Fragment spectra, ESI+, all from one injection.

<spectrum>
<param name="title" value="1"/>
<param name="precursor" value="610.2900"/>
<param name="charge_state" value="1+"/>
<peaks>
<ion Mz="69.034" rel="87" label="C4H5O+"/>
<ion Mz="85.029" rel="82" label="C4H5O2+"/>
<ion Mz="87.044" rel="95" label="C4H7O2+"/>
<ion Mz="97.029" rel="147" label="C5H5O2+"/>
<ion Mz="115.039" rel="214" label="C5H7O3+"/>
<ion Mz="133.050" rel="152" label="C5H9O4+"/>
<ion Mz="211.076" rel="300" label="C14H11O2+"/>
<ion Mz="225.091" rel="83" label="C15H13O2+"/>
<ion Mz="235.076" rel="78" label="C16H11O2+"/>
<ion Mz="281.154" rel="1000" label="C19H21O2+"/>
<ion Mz="282.157" rel="182"/>
<ion Mz="299.164" rel="105" label="C19H23O3+"/>
<ion Mz="305.153" rel="191" label="C21H21O2+"/>
<ion Mz="347.165" rel="168"/>
</peaks>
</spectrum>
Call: Tentatively Aceroside III, OCC1(O)COC(OCC2OC(OC3CCCCc4ccc(O)c(c4)Oc4ccc(cc4)CC3)C(O)C(O)C2O)C1O or a related isomer (C30H40O12, [M+NH4]+). (p = 0.52). Observed at 2.6 min.
Possible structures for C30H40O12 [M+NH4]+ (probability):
- Aceroside III, OCC1(O)COC(OCC2OC(OC3CCCCc4ccc(O)c(c4)Oc4ccc(cc4)CC3)C(O)C(O)C2O)C1O (0.34)
- OCC1(O)COC(OCC2OC(OC3CCCCc4ccc(O)c(c4)Oc4cccc(c4)CC3)C(O)C(O)C2O)C1O (0.13)
- not listed (0.53)

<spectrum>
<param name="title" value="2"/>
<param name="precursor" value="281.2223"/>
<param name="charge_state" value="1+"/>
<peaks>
<ion Mz="81.070" rel="18" label="C6H9+"/>
<ion Mz="99.044" rel="20" label="C5H7O2+"/>
<ion Mz="107.086" rel="17" label="C8H11+"/>
<ion Mz="109.065" rel="23" label="C7H9O+"/>
<ion Mz="133.102" rel="15" label="C10H13+"/>
<ion Mz="197.060" rel="26"/>
<ion Mz="211.076" rel="83"/>
<ion Mz="225.091" rel="25"/>
<ion Mz="235.216" rel="15" label="C15H27N2+ (loss of CH2O2)"/>
<ion Mz="259.063" rel="49"/>
<ion Mz="263.165" rel="15"/>
<ion Mz="263.212" rel="306" label="C16H27N2O+ (loss of H2O)"/>
<ion Mz="264.215" rel="56"/>
<ion Mz="281.222" rel="1000" label="C16H29N2O2+ (precursor)"/>
</peaks>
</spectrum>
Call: Ion C16H29N2O2+, likely [M+H]+ of C16H28N2O2; structure open. (p = 0.73). Observed at 2.6 min.

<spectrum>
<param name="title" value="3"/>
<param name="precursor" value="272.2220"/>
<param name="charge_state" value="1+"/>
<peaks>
<ion Mz="81.070" rel="173" label="C6H9+"/>
<ion Mz="83.049" rel="173" label="C5H7O+"/>
<ion Mz="99.044" rel="193" label="C5H7O2+"/>
<ion Mz="107.049" rel="189" label="C7H7O+"/>
<ion Mz="109.101" rel="185" label="C8H13+"/>
<ion Mz="127.076" rel="1000" label="C7H11O2+"/>
<ion Mz="133.101" rel="256" label="C10H13+"/>
<ion Mz="145.101" rel="164" label="C11H13+"/>
<ion Mz="151.112" rel="150"/>
<ion Mz="169.086" rel="145"/>
<ion Mz="173.133" rel="167" label="C13H17+ (loss of C2H13NO3)"/>
<ion Mz="209.154" rel="179" label="C13H21O2+ (loss of C2H9NO)"/>
<ion Mz="215.144" rel="352"/>
<ion Mz="237.148" rel="305"/>
</peaks>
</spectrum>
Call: Ion C15H30NO3+, likely [M+NH4]+ of C15H26O3; structure open. (p = 0.80). Observed at 2.6 min.

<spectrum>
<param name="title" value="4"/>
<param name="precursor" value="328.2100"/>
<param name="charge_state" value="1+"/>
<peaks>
<ion Mz="81.070" rel="697" label="C6H9+"/>
<ion Mz="83.049" rel="576" label="C5H7O+"/>
<ion Mz="89.060" rel="1000"/>
<ion Mz="93.070" rel="739" label="C7H9+"/>
<ion Mz="95.086" rel="804" label="C7H11+"/>
<ion Mz="99.044" rel="574" label="C5H7O2+"/>
<ion Mz="107.086" rel="724" label="C8H11+"/>
<ion Mz="109.065" rel="612" label="C7H9O+"/>
<ion Mz="123.081" rel="827" label="C8H11O+"/>
<ion Mz="125.096" rel="907" label="C8H13O+"/>
<ion Mz="133.086" rel="543"/>
<ion Mz="149.096" rel="574" label="C10H13O+"/>
<ion Mz="163.076" rel="541" label="C10H11O2+"/>
<ion Mz="291.195" rel="784"/>
</peaks>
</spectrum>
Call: Ion formula probably C17H30NO5+. A better scan would help confirm this. (p = 0.70). Observed at 2.6 min.

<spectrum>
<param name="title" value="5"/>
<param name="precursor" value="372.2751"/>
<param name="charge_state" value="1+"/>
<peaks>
<ion Mz="89.060" rel="475"/>
<ion Mz="97.101" rel="320" label="C7H13+"/>
<ion Mz="99.044" rel="644" label="C5H7O2+"/>
<ion Mz="101.060" rel="315" label="C5H9O2+"/>
<ion Mz="107.086" rel="303" label="C8H11+"/>
<ion Mz="111.044" rel="454" label="C6H7O2+"/>
<ion Mz="125.096" rel="538" label="C8H13O+"/>
<ion Mz="127.076" rel="299" label="C7H11O2+"/>
<ion Mz="133.086" rel="329"/>
<ion Mz="135.081" rel="457" label="C9H11O+"/>
<ion Mz="147.117" rel="470" label="C11H15+"/>
<ion Mz="149.060" rel="405" label="C9H9O2+"/>
<ion Mz="273.185" rel="764" label="C18H25O2+ (loss of C2H13NO3)"/>
<ion Mz="291.195" rel="1000" label="C18H27O3+ (loss of C2H11NO2)"/>
</peaks>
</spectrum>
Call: Ion C20H38NO5+, likely [M+NH4]+ of C20H34O5; structure open. A better scan would help confirm this. (p = 0.77). Observed at 2.6 min.

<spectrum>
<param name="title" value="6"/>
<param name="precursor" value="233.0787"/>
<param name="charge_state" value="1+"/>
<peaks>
<ion Mz="56.965" rel="38"/>
<ion Mz="57.034" rel="292" label="C3H5O+"/>
<ion Mz="59.050" rel="69" label="C3H7O+"/>
<ion Mz="81.070" rel="47" label="C6H9+"/>
<ion Mz="95.086" rel="70" label="C7H11+"/>
<ion Mz="97.065" rel="33" label="C6H9O+"/>
<ion Mz="123.080" rel="36" label="C8H11O+"/>
<ion Mz="141.091" rel="33" label="C8H13O2+ (loss of C3HNaO2)"/>
<ion Mz="145.102" rel="33"/>
<ion Mz="151.076" rel="46" label="C9H11O2+ (loss of C2H3NaO2)"/>
<ion Mz="157.102" rel="40"/>
<ion Mz="175.112" rel="55"/>
<ion Mz="188.047" rel="30"/>
<ion Mz="233.079" rel="1000" label="C11H14NaO4+ (precursor)"/>
</peaks>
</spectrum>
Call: Ion C11H14NaO4+, likely [M+Na]+ of C11H14O4; structure open. (p = 0.72). Observed at 2.6 min.
Possible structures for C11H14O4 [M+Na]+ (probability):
- COc1ccc(CCC(=O)O)cc1OC (0.08)
- CC12C(=O)OC(=O)C1(C)C1CCCC2O1 (0.03)
- not listed (0.89)

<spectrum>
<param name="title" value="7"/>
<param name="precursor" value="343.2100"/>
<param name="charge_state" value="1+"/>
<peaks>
<ion Mz="59.050" rel="463" label="C3H7O+"/>
<ion Mz="71.050" rel="122" label="C4H7O+"/>
<ion Mz="89.060" rel="178" label="C4H9O2+"/>
<ion Mz="99.044" rel="257" label="C5H7O2+"/>
<ion Mz="105.034" rel="670" label="C7H5O+"/>
<ion Mz="107.086" rel="142" label="C8H11+"/>
<ion Mz="109.065" rel="113" label="C7H9O+"/>
<ion Mz="123.081" rel="130" label="C8H11O+"/>
<ion Mz="125.096" rel="138" label="C8H13O+"/>
<ion Mz="133.086" rel="120" label="C6H13O3+"/>
<ion Mz="143.107" rel="139" label="C8H15O2+"/>
<ion Mz="163.076" rel="1000" label="C10H11O2+"/>
<ion Mz="181.050" rel="186" label="C9H9O4+"/>
<ion Mz="309.169" rel="178" label="C17H25O5+ (loss of CH6O)"/>
</peaks>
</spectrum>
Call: Ion formula probably C18H31O6+. (p = 0.78). Observed at 2.7 min.

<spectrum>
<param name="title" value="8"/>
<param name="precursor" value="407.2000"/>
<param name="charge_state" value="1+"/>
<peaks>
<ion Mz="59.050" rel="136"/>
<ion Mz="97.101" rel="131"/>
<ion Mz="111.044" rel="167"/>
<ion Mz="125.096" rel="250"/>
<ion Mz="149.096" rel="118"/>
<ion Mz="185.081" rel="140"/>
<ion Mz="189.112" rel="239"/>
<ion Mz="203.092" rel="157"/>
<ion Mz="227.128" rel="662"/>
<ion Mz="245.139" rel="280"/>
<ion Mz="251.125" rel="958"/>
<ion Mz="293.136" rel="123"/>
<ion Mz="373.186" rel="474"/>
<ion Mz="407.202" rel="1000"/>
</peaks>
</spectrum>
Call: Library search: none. No formula scored well. By mass alone: 97.101 C7H13+, 59.050 C3H7O+. Observed at 2.7 min.

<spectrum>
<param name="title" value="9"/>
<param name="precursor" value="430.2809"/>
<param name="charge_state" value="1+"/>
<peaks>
<ion Mz="81.070" rel="389" label="C6H9+"/>
<ion Mz="95.086" rel="342" label="C7H11+"/>
<ion Mz="97.101" rel="464" label="C7H13+"/>
<ion Mz="99.044" rel="1000" label="C5H7O2+"/>
<ion Mz="107.086" rel="392" label="C8H11+"/>
<ion Mz="109.065" rel="592" label="C7H9O+"/>
<ion Mz="123.081" rel="518" label="C8H11O+"/>
<ion Mz="125.096" rel="826" label="C8H13O+"/>
<ion Mz="127.076" rel="459" label="C7H11O2+"/>
<ion Mz="165.091" rel="531" label="C10H13O2+"/>
<ion Mz="183.102" rel="479" label="C10H15O3+"/>
<ion Mz="189.113" rel="469" label="C9H17O4+"/>
<ion Mz="287.149" rel="543" label="C14H23O6+"/>
<ion Mz="349.202" rel="354" label="C20H29O5+ (loss of C2H11NO2)"/>
</peaks>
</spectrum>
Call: Ion C22H40NO7+, likely [M+NH4]+ of C22H36O7; structure open. (p = 0.89). Observed at 2.7 min.

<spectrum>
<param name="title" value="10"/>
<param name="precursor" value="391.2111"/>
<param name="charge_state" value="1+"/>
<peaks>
<ion Mz="57.070" rel="118" label="C4H9+"/>
<ion Mz="71.086" rel="149" label="C5H11+"/>
<ion Mz="81.070" rel="66" label="C6H9+"/>
<ion Mz="107.086" rel="62" label="C8H11+"/>
<ion Mz="125.096" rel="124" label="C8H13O+"/>
<ion Mz="143.107" rel="78" label="C8H15O2+"/>
<ion Mz="149.024" rel="1000" label="C8H5O3+"/>
<ion Mz="150.027" rel="74"/>
<ion Mz="167.034" rel="115" label="C8H7O4+"/>
<ion Mz="189.112" rel="64" label="C9H17O4+"/>
<ion Mz="227.128" rel="115" label="C12H19O4+"/>
<ion Mz="255.113" rel="73"/>
<ion Mz="301.118" rel="95"/>
<ion Mz="391.211" rel="459" label="C20H32NaO6+ (precursor)"/>
</peaks>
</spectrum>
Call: Ion formula probably C20H32NaO6+. (p = 0.67). Observed at 2.7 min.

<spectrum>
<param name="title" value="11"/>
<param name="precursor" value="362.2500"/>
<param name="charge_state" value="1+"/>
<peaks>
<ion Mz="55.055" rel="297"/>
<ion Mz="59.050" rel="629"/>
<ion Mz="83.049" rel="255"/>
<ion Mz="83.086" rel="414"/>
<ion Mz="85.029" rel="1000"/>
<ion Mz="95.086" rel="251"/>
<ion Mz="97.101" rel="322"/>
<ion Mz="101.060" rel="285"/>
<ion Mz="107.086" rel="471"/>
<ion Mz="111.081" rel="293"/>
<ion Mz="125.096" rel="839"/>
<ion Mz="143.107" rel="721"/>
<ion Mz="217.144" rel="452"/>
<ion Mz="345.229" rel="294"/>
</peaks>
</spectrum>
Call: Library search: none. No formula scored well. By mass alone: 107.086 C8H11+, 97.101 C7H13+, 95.086 C7H11+, 85.029 C4H5O2+, 83.086 C6H11+, 59.050 C3H7O+, 55.055 C4H7+. Observed at 2.7 min.

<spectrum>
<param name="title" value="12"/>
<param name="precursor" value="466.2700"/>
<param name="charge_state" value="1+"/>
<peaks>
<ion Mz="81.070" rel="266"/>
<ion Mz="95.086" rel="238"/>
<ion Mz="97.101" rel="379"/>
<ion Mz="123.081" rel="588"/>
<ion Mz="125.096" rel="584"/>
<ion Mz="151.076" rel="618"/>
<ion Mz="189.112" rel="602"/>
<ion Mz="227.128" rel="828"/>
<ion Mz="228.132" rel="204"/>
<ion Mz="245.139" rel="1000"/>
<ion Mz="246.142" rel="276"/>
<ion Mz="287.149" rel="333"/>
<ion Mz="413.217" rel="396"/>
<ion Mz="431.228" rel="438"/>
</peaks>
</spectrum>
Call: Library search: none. No formula scored well. By mass alone: 97.101 C7H13+, 95.086 C7H11+, 81.070 C6H9+. Observed at 2.7 min.

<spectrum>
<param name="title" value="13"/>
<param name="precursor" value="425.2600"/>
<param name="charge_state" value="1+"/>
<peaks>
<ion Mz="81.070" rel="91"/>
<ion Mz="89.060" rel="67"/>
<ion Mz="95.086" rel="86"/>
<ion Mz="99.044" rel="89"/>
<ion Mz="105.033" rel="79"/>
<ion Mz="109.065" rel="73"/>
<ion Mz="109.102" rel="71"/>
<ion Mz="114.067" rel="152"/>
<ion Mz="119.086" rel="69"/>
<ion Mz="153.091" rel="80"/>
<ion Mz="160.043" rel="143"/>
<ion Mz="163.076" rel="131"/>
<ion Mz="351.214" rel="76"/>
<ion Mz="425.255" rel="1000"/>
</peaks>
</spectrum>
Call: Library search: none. No formula scored well. By mass alone: 119.086 C9H11+, 109.102 C8H13+, 95.086 C7H11+, 89.060 C4H9O2+, 81.070 C6H9+. Observed at 2.7 min.

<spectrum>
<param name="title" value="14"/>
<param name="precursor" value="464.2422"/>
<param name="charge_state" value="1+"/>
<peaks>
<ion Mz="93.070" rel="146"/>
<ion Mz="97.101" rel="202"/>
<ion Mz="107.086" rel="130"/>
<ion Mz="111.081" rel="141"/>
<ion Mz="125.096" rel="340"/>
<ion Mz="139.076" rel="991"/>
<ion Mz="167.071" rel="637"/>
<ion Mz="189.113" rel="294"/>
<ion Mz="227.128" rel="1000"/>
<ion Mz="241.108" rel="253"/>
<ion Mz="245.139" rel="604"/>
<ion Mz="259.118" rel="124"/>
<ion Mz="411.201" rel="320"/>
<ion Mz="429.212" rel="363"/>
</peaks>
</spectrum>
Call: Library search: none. No formula scored well. By mass alone: 107.086 C8H11+, 97.101 C7H13+, 93.070 C7H9+. Observed at 2.7 min.

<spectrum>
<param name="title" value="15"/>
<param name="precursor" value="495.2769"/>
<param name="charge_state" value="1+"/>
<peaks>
<ion Mz="81.070" rel="465" label="C6H9+"/>
<ion Mz="85.065" rel="410" label="C5H9O+"/>
<ion Mz="89.060" rel="592"/>
<ion Mz="95.086" rel="361" label="C7H11+"/>
<ion Mz="109.101" rel="343" label="C8H13+"/>
<ion Mz="125.097" rel="401" label="C8H13O+"/>
<ion Mz="126.022" rel="817"/>
<ion Mz="133.086" rel="313"/>
<ion Mz="133.101" rel="1000" label="C10H13+"/>
<ion Mz="145.101" rel="373" label="C11H13+"/>
<ion Mz="157.101" rel="327" label="C12H13+"/>
<ion Mz="159.117" rel="311" label="C12H15+"/>
<ion Mz="209.133" rel="810" label="C16H17+"/>
<ion Mz="283.242" rel="599" label="C21H31+"/>
</peaks>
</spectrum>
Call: Ion formula probably C27H43O6S+. (p = 0.69). Observed at 2.7 min.

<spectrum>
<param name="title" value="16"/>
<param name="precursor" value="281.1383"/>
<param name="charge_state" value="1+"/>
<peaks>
<ion Mz="71.050" rel="375" label="C4H7O+"/>
<ion Mz="95.049" rel="423" label="C6H7O+"/>
<ion Mz="109.065" rel="267" label="C7H9O+"/>
<ion Mz="127.112" rel="1000" label="C8H15O+"/>
<ion Mz="135.081" rel="256" label="C9H11O+"/>
<ion Mz="147.044" rel="741" label="C9H7O2+"/>
<ion Mz="155.107" rel="553" label="C9H15O2+"/>
<ion Mz="165.091" rel="262" label="C10H13O2+"/>
<ion Mz="177.091" rel="462" label="C11H13O2+"/>
<ion Mz="195.102" rel="486" label="C11H15O3+ (loss of C4H6O2)"/>
<ion Mz="221.118" rel="717" label="C13H17O3+ (loss of C2H4O2)"/>
<ion Mz="245.154" rel="386"/>
<ion Mz="263.164" rel="430"/>
<ion Mz="281.137" rel="258" label="C15H21O5+ (precursor)"/>
</peaks>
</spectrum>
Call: Ion C15H21O5+, likely [M+H]+ of C15H20O5; structure open. (p = 0.75). Observed at 2.7 min.
Possible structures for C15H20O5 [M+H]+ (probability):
- Phaseic acid, CC(C=CC1(O)C2(C)COC1(C)CC(=O)C2)=CC(=O)O (0.31)
- not listed (0.69)

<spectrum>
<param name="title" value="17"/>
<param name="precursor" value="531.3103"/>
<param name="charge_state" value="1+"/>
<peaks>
<ion Mz="89.060" rel="447"/>
<ion Mz="95.086" rel="205" label="C7H11+"/>
<ion Mz="125.097" rel="252" label="C8H13O+"/>
<ion Mz="126.022" rel="633" label="C2H8NO3S+"/>
<ion Mz="133.086" rel="232"/>
<ion Mz="208.065" rel="317" label="C7H14NO4S+"/>
<ion Mz="227.144" rel="262" label="C16H19O+"/>
<ion Mz="253.160" rel="241"/>
<ion Mz="317.227" rel="357"/>
<ion Mz="335.237" rel="1000"/>
<ion Mz="336.240" rel="271"/>
<ion Mz="460.252" rel="886" label="C26H38NO4S+ (loss of H9NO3)"/>
<ion Mz="478.263" rel="862" label="C26H40NO5S+ (loss of 2 H2O + NH3)"/>
<ion Mz="479.266" rel="282"/>
</peaks>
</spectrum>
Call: Ion C26H47N2O7S+, likely [M+NH4]+ of C26H43NO7S; structure open. Likely class: Steroids and steroid derivatives. (p = 0.88). Observed at 2.7 min.
Possible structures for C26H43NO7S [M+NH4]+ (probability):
- 7-oxo-taurodeoxycholate, CC(CCC(=O)NCCS(=O)(=O)O)C1CCC2C3C(=O)CC4CC(O)CCC4(C)C3CC(O)C12C (0.39)
- not listed (0.61)

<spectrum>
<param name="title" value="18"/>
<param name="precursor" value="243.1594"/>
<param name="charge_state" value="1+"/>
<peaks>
<ion Mz="71.050" rel="552" label="C4H7O+"/>
<ion Mz="81.070" rel="198" label="C6H9+"/>
<ion Mz="85.065" rel="218" label="C5H9O+"/>
<ion Mz="93.070" rel="293" label="C7H9+"/>
<ion Mz="99.044" rel="1000" label="C5H7O2+"/>
<ion Mz="107.086" rel="309" label="C8H11+"/>
<ion Mz="109.065" rel="316" label="C7H9O+"/>
<ion Mz="133.101" rel="736" label="C10H13+"/>
<ion Mz="135.081" rel="204"/>
<ion Mz="139.112" rel="452" label="C9H15O+"/>
<ion Mz="173.133" rel="541"/>
<ion Mz="191.143" rel="393"/>
<ion Mz="209.154" rel="398"/>
<ion Mz="227.128" rel="261" label="C12H19O4+ (loss of CH4)"/>
</peaks>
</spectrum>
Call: Ion C13H23O4+, likely [M+H]+ of C13H22O4; structure open. (p = 0.89). Observed at 2.7 min.

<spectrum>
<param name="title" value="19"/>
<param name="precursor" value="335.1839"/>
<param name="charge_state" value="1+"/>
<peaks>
<ion Mz="60.081" rel="51"/>
<ion Mz="81.070" rel="50" label="C6H9+"/>
<ion Mz="85.029" rel="307" label="C4H5O2+"/>
<ion Mz="91.054" rel="93" label="C7H7+"/>
<ion Mz="93.070" rel="45" label="C7H9+"/>
<ion Mz="95.086" rel="50" label="C7H11+"/>
<ion Mz="107.086" rel="61" label="C8H11+"/>
<ion Mz="123.081" rel="44" label="C8H11O+"/>
<ion Mz="125.096" rel="85" label="C8H13O+"/>
<ion Mz="133.101" rel="131" label="C10H13+"/>
<ion Mz="147.117" rel="49" label="C11H15+"/>
<ion Mz="271.085" rel="81"/>
<ion Mz="277.144" rel="56"/>
<ion Mz="335.183" rel="1000" label="C17H28NaO5+ (precursor)"/>
</peaks>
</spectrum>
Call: Ion C17H28NaO5+, likely [M+Na]+ of C17H28O5; structure open. (p = 0.73). Observed at 2.7 min.
Possible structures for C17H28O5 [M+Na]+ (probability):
- Arteether, CCOC1OC2OC3(C)CCC4C(C)CCC(C1C)C24OO3 (0.09)
- C=CCC1(C)C2OC(C)(C)OC2OC1(C)C1COC(C)(C)O1 (0.06)
- not listed (0.85)

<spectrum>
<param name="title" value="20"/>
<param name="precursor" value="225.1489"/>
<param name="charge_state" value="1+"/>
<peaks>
<ion Mz="71.050" rel="126" label="C4H7O+"/>
<ion Mz="83.049" rel="289" label="C5H7O+"/>
<ion Mz="85.065" rel="226" label="C5H9O+"/>
<ion Mz="99.044" rel="368" label="C5H7O2+"/>
<ion Mz="107.086" rel="137" label="C8H11+"/>
<ion Mz="109.065" rel="123" label="C7H9O+"/>
<ion Mz="119.049" rel="1000" label="C8H7O+"/>
<ion Mz="120.053" rel="91"/>
<ion Mz="123.081" rel="116" label="C8H11O+"/>
<ion Mz="155.107" rel="296" label="C9H15O2+ (loss of C4H6O)"/>
<ion Mz="163.076" rel="595" label="C10H11O2+ (loss of C3H10O)"/>
<ion Mz="164.079" rel="87"/>
<ion Mz="207.138" rel="135" label="C13H19O2+ (loss of H2O)"/>
<ion Mz="225.149" rel="312" label="C13H21O3+ (precursor)"/>
</peaks>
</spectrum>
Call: Ion C13H21O3+, likely [M+H]+ of C13H20O3; structure open. (p = 0.71). Observed at 2.7 min.

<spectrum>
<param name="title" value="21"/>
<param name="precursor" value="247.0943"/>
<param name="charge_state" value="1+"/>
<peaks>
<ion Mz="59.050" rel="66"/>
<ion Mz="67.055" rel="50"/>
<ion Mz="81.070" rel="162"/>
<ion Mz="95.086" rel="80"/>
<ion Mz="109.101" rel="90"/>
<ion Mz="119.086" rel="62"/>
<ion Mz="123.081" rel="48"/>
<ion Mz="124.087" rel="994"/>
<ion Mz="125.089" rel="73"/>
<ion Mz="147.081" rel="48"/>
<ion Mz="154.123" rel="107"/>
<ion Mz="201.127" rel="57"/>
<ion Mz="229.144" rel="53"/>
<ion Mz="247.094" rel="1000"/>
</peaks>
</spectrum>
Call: Ion formula probably C12H16NaO4+. Observed at 2.8 min.

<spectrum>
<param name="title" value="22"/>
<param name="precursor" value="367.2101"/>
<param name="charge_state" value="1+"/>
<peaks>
<ion Mz="59.050" rel="58" label="C3H7O+"/>
<ion Mz="81.070" rel="59" label="C6H9+"/>
<ion Mz="93.070" rel="55" label="C7H9+"/>
<ion Mz="95.086" rel="80" label="C7H11+"/>
<ion Mz="99.044" rel="110" label="C5H7O2+"/>
<ion Mz="105.034" rel="72" label="C7H5O+"/>
<ion Mz="121.029" rel="55" label="C7H5O2+"/>
<ion Mz="123.042" rel="79"/>
<ion Mz="125.096" rel="53" label="C8H13O+"/>
<ion Mz="149.060" rel="226" label="C9H9O2+"/>
<ion Mz="157.122" rel="85" label="C9H17O2+"/>
<ion Mz="165.091" rel="57" label="C10H13O2+"/>
<ion Mz="349.200" rel="63" label="C20H29O5+ (loss of H2O)"/>
<ion Mz="367.210" rel="1000" label="C20H31O6+ (precursor)"/>
</peaks>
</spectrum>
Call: Ion C20H31O6+, likely [M+H]+ of C20H30O6; structure open. (p = 0.79). Observed at 2.8 min.

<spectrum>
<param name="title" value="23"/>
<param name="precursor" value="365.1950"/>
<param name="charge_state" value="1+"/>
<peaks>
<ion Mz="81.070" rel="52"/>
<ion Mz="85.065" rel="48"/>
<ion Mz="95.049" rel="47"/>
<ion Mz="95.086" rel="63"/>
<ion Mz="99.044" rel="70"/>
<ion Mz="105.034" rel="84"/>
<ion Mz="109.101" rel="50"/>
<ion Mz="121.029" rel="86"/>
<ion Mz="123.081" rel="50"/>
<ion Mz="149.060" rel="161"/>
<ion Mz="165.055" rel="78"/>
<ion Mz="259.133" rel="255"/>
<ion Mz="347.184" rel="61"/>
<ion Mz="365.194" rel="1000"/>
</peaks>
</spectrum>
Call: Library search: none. Formula candidates: C20H29O6+ (92% of fragment height). If right, neutral C20H28O6, [M+H]+. Under C20H29O6+: peaks explained: 347.184 C20H27O5+, 259.133 C16H19O3+, 165.055 C9H9O3+, 149.060 C9H9O2+, 123.081 C8H11O+, 121.029 C7H5O2+, 109.101 C8H13+, 105.034 C7H5O+, 99.044 C5H7O2+, 95.086 C7H11+, 95.049 C6H7O+, 85.065 C5H9O+, 81.070 C6H9+. Neutral losses: H2O to 347.184. Observed at 2.8 min.

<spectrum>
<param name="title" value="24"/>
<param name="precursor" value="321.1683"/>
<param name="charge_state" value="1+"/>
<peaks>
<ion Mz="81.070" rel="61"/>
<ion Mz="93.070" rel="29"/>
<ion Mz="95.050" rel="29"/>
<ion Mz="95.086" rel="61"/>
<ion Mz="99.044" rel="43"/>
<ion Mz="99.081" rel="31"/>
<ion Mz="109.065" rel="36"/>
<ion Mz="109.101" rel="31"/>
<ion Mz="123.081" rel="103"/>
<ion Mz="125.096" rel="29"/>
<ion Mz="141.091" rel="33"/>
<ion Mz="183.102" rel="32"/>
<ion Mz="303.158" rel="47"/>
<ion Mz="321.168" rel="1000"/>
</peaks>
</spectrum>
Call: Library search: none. Formula candidates: C18H25O5+ (100% of fragment height). If right, neutral C18H24O5, [M+H]+. Under C18H25O5+: assigned ions: 303.158 C18H23O4+, 183.102 C10H15O3+, 141.091 C8H13O2+, 125.096 C8H13O+, 123.081 C8H11O+, 109.101 C8H13+, 109.065 C7H9O+, 99.081 C6H11O+, 99.044 C5H7O2+, 95.086 C7H11+, 95.050 C6H7O+, 93.070 C7H9+, 81.070 C6H9+. Neutral losses: H2O to 303.158. Observed at 2.8 min.

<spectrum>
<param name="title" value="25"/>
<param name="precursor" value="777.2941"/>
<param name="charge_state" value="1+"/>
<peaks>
<ion Mz="224.108" rel="33"/>
<ion Mz="241.134" rel="292" label="C15H17N2O+"/>
<ion Mz="242.136" rel="33"/>
<ion Mz="243.113" rel="135" label="C14H15N2O2+"/>
<ion Mz="271.145" rel="26"/>
<ion Mz="285.123" rel="255" label="C16H17N2O3+"/>
<ion Mz="286.127" rel="29"/>
<ion Mz="299.139" rel="1000" label="C17H19N2O3+"/>
<ion Mz="300.142" rel="198"/>
<ion Mz="301.154" rel="56" label="C17H21N2O3+"/>
<ion Mz="303.134" rel="127" label="C16H19N2O4+"/>
<ion Mz="457.163" rel="44"/>
<ion Mz="475.172" rel="380" label="C23H27N2O9+"/>
<ion Mz="476.175" rel="96"/>
</peaks>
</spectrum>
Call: Ion C39H45N4O13+, likely [M+H]+ of C39H44N4O13; structure open. (p = 0.76). Observed at 2.8 min.

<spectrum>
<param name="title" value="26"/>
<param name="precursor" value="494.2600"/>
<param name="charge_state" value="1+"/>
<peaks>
<ion Mz="81.070" rel="272" label="C6H9+"/>
<ion Mz="107.086" rel="313" label="C8H11+"/>
<ion Mz="117.070" rel="496" label="C9H9+"/>
<ion Mz="121.102" rel="343" label="C9H13+"/>
<ion Mz="125.096" rel="548" label="C8H13O+"/>
<ion Mz="126.022" rel="524"/>
<ion Mz="131.086" rel="440" label="C10H11+"/>
<ion Mz="177.091" rel="358" label="C11H13O2+"/>
<ion Mz="189.113" rel="302" label="C9H17O4+"/>
<ion Mz="209.133" rel="1000" label="C16H17+"/>
<ion Mz="227.127" rel="345" label="C12H19O4+"/>
<ion Mz="333.222" rel="302"/>
<ion Mz="351.233" rel="293"/>
<ion Mz="476.246" rel="272"/>
</peaks>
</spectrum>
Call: Ion formula probably C22H40NO11+. A better scan would help confirm this. (p = 0.73). Observed at 2.8 min.

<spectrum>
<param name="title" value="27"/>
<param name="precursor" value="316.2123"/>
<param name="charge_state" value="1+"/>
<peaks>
<ion Mz="71.050" rel="32"/>
<ion Mz="95.049" rel="44" label="C6H7O+"/>
<ion Mz="99.044" rel="48" label="C5H7O2+"/>
<ion Mz="105.034" rel="186" label="C7H5O+"/>
<ion Mz="127.112" rel="59" label="C8H15O+"/>
<ion Mz="149.060" rel="1000" label="C9H9O2+"/>
<ion Mz="150.063" rel="134"/>
<ion Mz="155.107" rel="68" label="C9H15O2+"/>
<ion Mz="177.091" rel="28"/>
<ion Mz="195.102" rel="49"/>
<ion Mz="211.076" rel="29"/>
<ion Mz="245.153" rel="38"/>
<ion Mz="263.164" rel="73" label="C16H23O3+ (loss of 2 H2O + NH3)"/>
<ion Mz="281.175" rel="142" label="C16H25O4+ (loss of H2O + NH3)"/>
</peaks>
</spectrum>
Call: Ion formula probably C16H30NO5+. (p = 0.83). Observed at 2.8 min.

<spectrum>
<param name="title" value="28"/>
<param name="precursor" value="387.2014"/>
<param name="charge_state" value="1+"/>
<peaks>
<ion Mz="55.055" rel="257" label="C4H7+"/>
<ion Mz="69.070" rel="536" label="C5H9+"/>
<ion Mz="81.070" rel="244" label="C6H9+"/>
<ion Mz="83.086" rel="523" label="C6H11+"/>
<ion Mz="97.065" rel="299" label="C6H9O+"/>
<ion Mz="97.101" rel="571" label="C7H13+"/>
<ion Mz="107.086" rel="304" label="C8H11+"/>
<ion Mz="111.081" rel="292" label="C7H11O+"/>
<ion Mz="125.060" rel="229" label="C7H9O2+"/>
<ion Mz="125.096" rel="806" label="C8H13O+"/>
<ion Mz="143.070" rel="1000" label="C7H11O3+"/>
<ion Mz="189.112" rel="500" label="C9H17O4+"/>
<ion Mz="227.128" rel="418" label="C12H19O4+"/>
<ion Mz="387.203" rel="518" label="C19H31O8+ (precursor)"/>
</peaks>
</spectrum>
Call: Ion C19H31O8+, likely [M+H]+ of C19H30O8; structure open. A better scan would help confirm this. (p = 0.71). Observed at 2.8 min.

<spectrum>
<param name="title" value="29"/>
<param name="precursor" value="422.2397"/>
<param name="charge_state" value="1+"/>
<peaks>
<ion Mz="67.055" rel="256" label="C5H7+"/>
<ion Mz="81.070" rel="306" label="C6H9+"/>
<ion Mz="93.070" rel="220" label="C7H9+"/>
<ion Mz="125.096" rel="245" label="C8H13O+"/>
<ion Mz="143.070" rel="239" label="C7H11O3+"/>
<ion Mz="149.133" rel="260" label="C11H17+"/>
<ion Mz="159.117" rel="216" label="C12H15+"/>
<ion Mz="177.128" rel="239" label="C12H17O+"/>
<ion Mz="189.112" rel="214" label="C9H17O4+"/>
<ion Mz="227.128" rel="669" label="C12H19O4+"/>
<ion Mz="229.144" rel="332" label="C12H21O4+"/>
<ion Mz="245.139" rel="226" label="C12H21O5+"/>
<ion Mz="269.175" rel="1000" label="C15H25O4+"/>
<ion Mz="387.202" rel="413" label="C19H31O8+ (loss of H2O + NH3)"/>
</peaks>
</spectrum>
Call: Ion formula probably C19H36NO9+. Observed at 2.8 min.

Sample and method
Species: Homo sapiens
Mass spectrometer: Q Exactive
Run details: method: C18 reverse phase, positive ESI, Q Exactive; time: day 4; material: feces; extract: ethanol-water (9:1)
Tags: SEED, untargeted metabolomics, fecal
